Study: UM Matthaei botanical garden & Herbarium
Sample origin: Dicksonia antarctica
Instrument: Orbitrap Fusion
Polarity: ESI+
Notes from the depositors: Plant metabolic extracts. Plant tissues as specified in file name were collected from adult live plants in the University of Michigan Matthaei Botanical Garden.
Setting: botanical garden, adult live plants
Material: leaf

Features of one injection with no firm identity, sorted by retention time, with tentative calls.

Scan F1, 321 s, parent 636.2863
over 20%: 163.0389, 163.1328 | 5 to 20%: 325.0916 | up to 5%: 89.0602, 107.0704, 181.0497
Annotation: Best ion formula, uncertain: C28H46NO15+. This ion alone may not settle the call. Estimated probability 0.67.
Peak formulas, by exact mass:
107.0704: C4H11O3+
163.1328: C8H19O3+
325.0916: C15H17O8+

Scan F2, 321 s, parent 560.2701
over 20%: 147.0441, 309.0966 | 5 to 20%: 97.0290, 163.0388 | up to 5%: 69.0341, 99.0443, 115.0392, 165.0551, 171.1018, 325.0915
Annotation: Ion C26H42NO12+, likely [M+NH4]+ of C26H38O12; structure open. Estimated probability 0.78.
Peak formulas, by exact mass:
97.0290: C5H5O2+
147.0441: C9H7O2+
309.0966: C15H17O7+

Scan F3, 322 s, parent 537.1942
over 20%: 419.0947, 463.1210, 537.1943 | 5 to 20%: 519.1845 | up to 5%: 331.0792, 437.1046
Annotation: Best ion formula, uncertain: C24H34NaO12+. A better scan would help confirm this. Estimated probability 0.78.
Peak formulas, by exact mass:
419.0947: C18H20NaO10+
463.1210: C20H24NaO11+ (C4H10O lost)
519.1845: C24H32NaO11+ (H2O lost)
537.1943: C24H34NaO12+ (precursor)

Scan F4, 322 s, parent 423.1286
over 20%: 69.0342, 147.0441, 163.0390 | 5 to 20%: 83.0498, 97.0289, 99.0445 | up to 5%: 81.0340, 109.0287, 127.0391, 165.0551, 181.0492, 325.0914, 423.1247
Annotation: [M+H-H2O]+ of C20H24O11; a weak lead is C=C(CCO)C(=O)OCC1OC(OC(=O)C=Cc2ccc(O)c(O)c2)C(O)C(O)C1O or something close to it. Estimated probability 0.51.
Candidates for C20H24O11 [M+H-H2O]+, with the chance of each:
0.41 C=C(CCO)C(=O)OCC1OC(OC(=O)C=Cc2ccc(O)c(O)c2)C(O)C(O)C1O
0.59 other
Peak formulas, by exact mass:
69.0342: C4H5O+
83.0498: C5H7O+
97.0289: C5H5O2+
99.0445: C5H7O2+
147.0441: C9H7O2+
325.0914: C15H17O8+ (C5H6O2 lost)
423.1247: C20H23O10+ (precursor)

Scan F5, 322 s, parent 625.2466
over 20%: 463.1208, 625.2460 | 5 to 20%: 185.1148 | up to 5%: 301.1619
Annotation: Ion C28H42NaO14+, likely [M+Na]+ of C28H42O14; structure open. A better scan would help confirm this. Estimated probability 0.92.
Peak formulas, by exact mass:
185.1148: C8H18NaO3+
463.1208: C20H24NaO11+
625.2460: C28H42NaO14+ (precursor)

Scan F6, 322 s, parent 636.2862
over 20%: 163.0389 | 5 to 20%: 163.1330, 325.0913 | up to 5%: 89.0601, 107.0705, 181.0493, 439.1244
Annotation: Best ion formula, uncertain: C28H46NO15+. This ion alone may not settle the call. Estimated probability 0.73.
Peak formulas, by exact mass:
107.0705: C4H11O3+
163.1330: C8H19O3+
325.0913: C15H17O8+

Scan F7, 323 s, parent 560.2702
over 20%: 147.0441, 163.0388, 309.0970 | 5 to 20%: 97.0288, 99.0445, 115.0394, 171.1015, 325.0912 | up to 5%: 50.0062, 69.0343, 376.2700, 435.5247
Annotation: Ion C26H42NO12+, likely [M+NH4]+ of C26H38O12; structure open. Estimated probability 0.78.
Peak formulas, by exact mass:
97.0288: C5H5O2+
99.0445: C5H7O2+
115.0394: C5H7O3+
147.0441: C9H7O2+
171.1015: C9H15O3+
309.0970: C15H17O7+
325.0912: C15H17O8+

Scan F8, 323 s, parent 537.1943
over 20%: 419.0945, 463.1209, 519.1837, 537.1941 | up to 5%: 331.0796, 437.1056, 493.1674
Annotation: Best ion formula, uncertain: C24H34NaO12+. A better scan would help confirm this. Estimated probability 0.75.
Peak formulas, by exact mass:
419.0945: C18H20NaO10+
437.1056: C18H22NaO11+
463.1209: C20H24NaO11+ (C4H10O lost)
519.1837: C24H32NaO11+ (H2O lost)
537.1941: C24H34NaO12+ (precursor)

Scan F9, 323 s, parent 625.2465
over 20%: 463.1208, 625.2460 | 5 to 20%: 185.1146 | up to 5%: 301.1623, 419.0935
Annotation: Best ion formula, uncertain: C28H42NaO14+. Estimated probability 0.56.
Peak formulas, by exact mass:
185.1146: C8H18NaO3+
301.1623: C13H26NaO6+
463.1208: C20H24NaO11+
625.2460: C28H42NaO14+ (precursor)

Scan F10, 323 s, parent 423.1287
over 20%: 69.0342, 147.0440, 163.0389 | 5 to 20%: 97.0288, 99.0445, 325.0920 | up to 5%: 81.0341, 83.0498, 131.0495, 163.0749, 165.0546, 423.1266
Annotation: [M+H-H2O]+ of C20H24O11; a weak lead is C=C(CCO)C(=O)OCC1OC(OC(=O)C=Cc2ccc(O)c(O)c2)C(O)C(O)C1O or something close to it. Estimated probability 0.51.
Candidates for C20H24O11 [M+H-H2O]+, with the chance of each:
0.41 C=C(CCO)C(=O)OCC1OC(OC(=O)C=Cc2ccc(O)c(O)c2)C(O)C(O)C1O
0.59 other
Peak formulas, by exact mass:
69.0342: C4H5O+
83.0498: C5H7O+
97.0288: C5H5O2+
99.0445: C5H7O2+
147.0440: C9H7O2+
325.0920: C15H17O8+ (C5H6O2 lost)
423.1266: C20H23O10+ (precursor)

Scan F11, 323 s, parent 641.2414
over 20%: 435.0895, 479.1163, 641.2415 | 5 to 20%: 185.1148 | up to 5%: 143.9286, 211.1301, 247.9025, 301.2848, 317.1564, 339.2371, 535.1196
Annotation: Best ion formula, uncertain: C28H42NaO15+. This ion alone may not settle the call. Estimated probability 0.88.
Peak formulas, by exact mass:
185.1148: C8H18NaO3+
211.1301: C10H20NaO3+
317.1564: C13H26NaO7+
435.0895: C18H20NaO11+
479.1163: C20H24NaO12+
641.2415: C28H42NaO15+ (precursor)

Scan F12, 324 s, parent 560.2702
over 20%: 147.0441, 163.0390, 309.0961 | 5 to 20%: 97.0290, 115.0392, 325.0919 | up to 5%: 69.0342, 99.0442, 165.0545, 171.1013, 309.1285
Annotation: Ion C26H42NO12+, likely [M+NH4]+ of C26H38O12; structure open. Estimated probability 0.78.
Peak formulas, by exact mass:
97.0290: C5H5O2+
115.0392: C5H7O3+
147.0441: C9H7O2+
165.0545: C9H9O3+
309.0961: C15H17O7+
325.0919: C15H17O8+

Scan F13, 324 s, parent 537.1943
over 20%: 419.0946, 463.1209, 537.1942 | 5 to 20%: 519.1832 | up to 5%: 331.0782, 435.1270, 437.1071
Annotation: Mass differences fit H2O to 519.1832. Tentative formulas, best first: C24H34NaO12+ (100% of fragment height); C21H33N2O14+ (100% of fragment height). Top candidate: [M+Na]+ of C24H34O12. Assuming C24H34NaO12+: fragment formulas: 519.1832 C24H32NaO11+, 463.1209 C20H24NaO11+, 437.1071 C18H22NaO11+, 419.0946 C18H20NaO10+.

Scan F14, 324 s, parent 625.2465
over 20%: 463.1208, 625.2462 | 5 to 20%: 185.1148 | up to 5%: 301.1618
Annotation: Ion C28H42NaO14+, likely [M+Na]+ of C28H42O14; structure open. A better scan would help confirm this. Estimated probability 0.92.
Peak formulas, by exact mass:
185.1148: C8H18NaO3+
463.1208: C20H24NaO11+
625.2462: C28H42NaO14+ (precursor)

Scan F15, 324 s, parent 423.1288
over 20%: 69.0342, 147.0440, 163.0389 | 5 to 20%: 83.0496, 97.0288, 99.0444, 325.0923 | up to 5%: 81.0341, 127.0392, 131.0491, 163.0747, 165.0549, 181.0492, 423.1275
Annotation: [M+H-H2O]+ of C20H24O11; a weak lead is C=C(CCO)C(=O)OCC1OC(OC(=O)C=Cc2ccc(O)c(O)c2)C(O)C(O)C1O or something close to it. Estimated probability 0.51.
Candidates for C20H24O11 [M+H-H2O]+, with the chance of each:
0.41 C=C(CCO)C(=O)OCC1OC(OC(=O)C=Cc2ccc(O)c(O)c2)C(O)C(O)C1O
0.59 other
Peak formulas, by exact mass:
69.0342: C4H5O+
83.0496: C5H7O+
97.0288: C5H5O2+
99.0444: C5H7O2+
131.0491: C9H7O+
147.0440: C9H7O2+
325.0923: C15H17O8+ (C5H6O2 lost)
423.1275: C20H23O10+ (precursor)
